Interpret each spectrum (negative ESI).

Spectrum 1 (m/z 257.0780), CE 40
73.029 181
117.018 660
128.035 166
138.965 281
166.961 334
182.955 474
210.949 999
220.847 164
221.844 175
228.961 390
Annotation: Reads as inorganic or metal-containing ion. This scan alone may not settle the call. Confidence 0.78. The spectrum may be mixed. RT = 2.4 min

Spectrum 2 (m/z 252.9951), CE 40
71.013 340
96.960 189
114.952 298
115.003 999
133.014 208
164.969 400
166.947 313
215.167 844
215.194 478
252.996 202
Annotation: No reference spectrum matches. No confident formula. The spectrum may be mixed. RT = 2.4 min

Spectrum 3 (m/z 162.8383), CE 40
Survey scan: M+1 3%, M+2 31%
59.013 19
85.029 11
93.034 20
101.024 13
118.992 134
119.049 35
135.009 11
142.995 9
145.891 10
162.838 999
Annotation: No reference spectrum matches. No confident formula. RT = 2.4 min

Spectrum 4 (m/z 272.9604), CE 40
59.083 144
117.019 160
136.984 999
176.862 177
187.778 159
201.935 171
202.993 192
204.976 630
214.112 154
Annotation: Reads as inorganic or metal-containing ion. Confidence 0.80. The spectrum may be mixed. RT = 2.4 min

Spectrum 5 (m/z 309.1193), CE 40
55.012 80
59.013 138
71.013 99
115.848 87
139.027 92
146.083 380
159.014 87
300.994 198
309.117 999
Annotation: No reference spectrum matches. No confident formula. The spectrum may be mixed. RT = 2.4 min

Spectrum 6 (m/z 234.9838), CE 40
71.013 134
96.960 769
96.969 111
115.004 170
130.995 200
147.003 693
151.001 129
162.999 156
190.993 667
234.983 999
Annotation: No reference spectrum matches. No confident formula. Neutral losses: CO2 to 190.993. The spectrum may be mixed. RT = 2.4 min

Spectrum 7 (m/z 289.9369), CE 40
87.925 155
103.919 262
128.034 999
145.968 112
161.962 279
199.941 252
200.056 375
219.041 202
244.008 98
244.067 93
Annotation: Reads as inorganic or metal-containing ion. Confidence 0.80. The spectrum may be mixed. RT = 2.3 min

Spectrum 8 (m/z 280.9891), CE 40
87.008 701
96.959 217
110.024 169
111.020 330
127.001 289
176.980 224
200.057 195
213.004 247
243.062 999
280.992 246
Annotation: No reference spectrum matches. No confident formula. The spectrum may be mixed. RT = 2.4 min

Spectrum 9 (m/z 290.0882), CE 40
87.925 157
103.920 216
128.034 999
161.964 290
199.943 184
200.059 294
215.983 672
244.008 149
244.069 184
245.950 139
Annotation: Ion formula probably C11H16NO8-. Much of the strong signal is not assigned to this ion. The spectrum may be mixed. RT = 2.4 min

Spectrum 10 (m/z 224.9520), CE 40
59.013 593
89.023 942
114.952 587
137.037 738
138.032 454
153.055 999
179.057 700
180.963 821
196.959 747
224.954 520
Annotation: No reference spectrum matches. No confident formula. The spectrum may be mixed. RT = 2.4 min

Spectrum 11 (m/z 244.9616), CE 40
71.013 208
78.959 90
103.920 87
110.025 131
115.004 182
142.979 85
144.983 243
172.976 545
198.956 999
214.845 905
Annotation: Reads as inorganic or metal-containing ion. Confidence 0.80. The spectrum may be mixed. RT = 2.4 min

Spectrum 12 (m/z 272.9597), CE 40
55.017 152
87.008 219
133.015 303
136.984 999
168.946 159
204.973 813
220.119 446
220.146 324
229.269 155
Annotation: Reads as inorganic or metal-containing ion. This scan alone may not settle the call. Confidence 0.71. The spectrum may be mixed. RT = 2.4 min

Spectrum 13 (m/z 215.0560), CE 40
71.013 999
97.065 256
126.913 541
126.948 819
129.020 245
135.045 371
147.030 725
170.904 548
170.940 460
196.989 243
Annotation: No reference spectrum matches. No confident formula. The spectrum may be mixed. RT = 2.4 min

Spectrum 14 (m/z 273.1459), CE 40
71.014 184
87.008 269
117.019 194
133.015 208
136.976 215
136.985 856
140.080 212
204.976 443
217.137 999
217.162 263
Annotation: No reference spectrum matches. No confident formula. The spectrum may be mixed. RT = 2.4 min

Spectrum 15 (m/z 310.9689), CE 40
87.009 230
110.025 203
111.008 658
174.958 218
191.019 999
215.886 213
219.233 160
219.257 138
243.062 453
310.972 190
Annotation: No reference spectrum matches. No confident formula. The spectrum may be mixed. RT = 2.3 min

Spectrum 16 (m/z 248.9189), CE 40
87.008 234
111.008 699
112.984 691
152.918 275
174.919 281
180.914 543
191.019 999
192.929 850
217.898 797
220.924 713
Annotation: Reads as inorganic or metal-containing ion. This scan alone may not settle the call. Confidence 0.78. The spectrum may be mixed. RT = 2.3 min

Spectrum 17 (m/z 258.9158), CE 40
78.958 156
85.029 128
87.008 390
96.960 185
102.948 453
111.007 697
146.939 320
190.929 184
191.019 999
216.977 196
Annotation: Reads as inorganic or metal-containing ion. This scan alone may not settle the call. Confidence 0.78. The spectrum may be mixed. RT = 2.4 min

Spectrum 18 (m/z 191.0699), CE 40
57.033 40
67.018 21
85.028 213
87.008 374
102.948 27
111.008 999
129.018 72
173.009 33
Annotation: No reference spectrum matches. No confident formula. The spectrum may be mixed. RT = 2.3 min

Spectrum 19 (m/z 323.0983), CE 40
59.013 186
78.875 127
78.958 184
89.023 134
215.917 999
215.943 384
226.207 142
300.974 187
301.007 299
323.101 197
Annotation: Ion formula probably C12H19O10-. This scan alone may not settle the call. Much of the strong signal is not assigned to this ion. The spectrum may be mixed. RT = 2.4 min

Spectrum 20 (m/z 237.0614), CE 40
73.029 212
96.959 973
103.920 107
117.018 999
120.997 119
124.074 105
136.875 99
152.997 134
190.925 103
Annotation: Ion formula probably C8H13O8-. This scan alone may not settle the call. The spectrum may be mixed. RT = 2.4 min

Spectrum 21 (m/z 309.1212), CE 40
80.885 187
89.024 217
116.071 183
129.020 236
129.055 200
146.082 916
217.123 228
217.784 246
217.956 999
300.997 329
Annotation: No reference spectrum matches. No confident formula. The spectrum may be mixed. RT = 2.4 min

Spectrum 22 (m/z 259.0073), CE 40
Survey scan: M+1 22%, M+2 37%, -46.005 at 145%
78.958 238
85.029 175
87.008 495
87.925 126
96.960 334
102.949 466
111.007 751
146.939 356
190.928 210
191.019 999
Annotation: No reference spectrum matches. No confident formula. RT = 2.4 min

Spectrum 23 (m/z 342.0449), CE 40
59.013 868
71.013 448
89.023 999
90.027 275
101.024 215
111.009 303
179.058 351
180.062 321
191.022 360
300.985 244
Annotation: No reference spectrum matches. No confident formula. The spectrum may be mixed. RT = 2.4 min

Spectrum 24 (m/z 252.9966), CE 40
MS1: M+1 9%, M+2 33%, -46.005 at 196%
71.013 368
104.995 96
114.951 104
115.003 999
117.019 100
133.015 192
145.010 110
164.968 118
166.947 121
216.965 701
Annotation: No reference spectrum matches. No confident formula. RT = 2.4 min

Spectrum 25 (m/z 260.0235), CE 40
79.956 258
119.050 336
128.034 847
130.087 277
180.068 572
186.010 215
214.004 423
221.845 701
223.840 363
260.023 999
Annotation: Tentatively tyrosine O-sulfate, NC(Cc1ccc(OS(=O)(=O)O)cc1)C(=O)O (C9H11NO6S, [M-H]-). The spectrum may be mixed. RT = 2.4 min

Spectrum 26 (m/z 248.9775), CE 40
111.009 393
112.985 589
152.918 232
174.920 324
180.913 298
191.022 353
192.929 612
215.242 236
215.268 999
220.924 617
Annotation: Reads as inorganic or metal-containing ion. Confidence 0.80. The spectrum may be mixed. RT = 2.4 min

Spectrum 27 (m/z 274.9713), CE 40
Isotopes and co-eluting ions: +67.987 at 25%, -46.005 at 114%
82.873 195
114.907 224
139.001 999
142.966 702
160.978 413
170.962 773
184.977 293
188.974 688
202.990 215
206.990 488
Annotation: Reads as inorganic or metal-containing ion. Confidence 0.80. RT = 2.4 min

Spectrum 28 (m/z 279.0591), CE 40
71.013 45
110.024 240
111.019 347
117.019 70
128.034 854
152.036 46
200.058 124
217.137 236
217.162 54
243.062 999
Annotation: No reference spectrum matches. No confident formula. The spectrum may be mixed. RT = 2.4 min

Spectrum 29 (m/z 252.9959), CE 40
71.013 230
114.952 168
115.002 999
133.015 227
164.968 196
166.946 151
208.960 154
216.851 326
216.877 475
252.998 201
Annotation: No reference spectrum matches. No confident formula. The spectrum may be mixed. RT = 2.4 min

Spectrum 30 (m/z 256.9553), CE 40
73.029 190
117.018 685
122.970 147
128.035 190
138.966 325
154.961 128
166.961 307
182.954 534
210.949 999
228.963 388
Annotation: Reads as inorganic or metal-containing ion. Confidence 0.80. The spectrum may be mixed. RT = 2.4 min

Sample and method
Species: Triticum aestivum
Instrument: Thermo Q Exactive HF-X Orbitrap
Study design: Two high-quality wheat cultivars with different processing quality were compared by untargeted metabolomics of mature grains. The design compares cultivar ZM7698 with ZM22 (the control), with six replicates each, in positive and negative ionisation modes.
Method: negative polarity, C18
Material: grain
Extract: 80% methanol
Strain: Zhoumai 22
Sample metadata: cultivar: ZM22
Data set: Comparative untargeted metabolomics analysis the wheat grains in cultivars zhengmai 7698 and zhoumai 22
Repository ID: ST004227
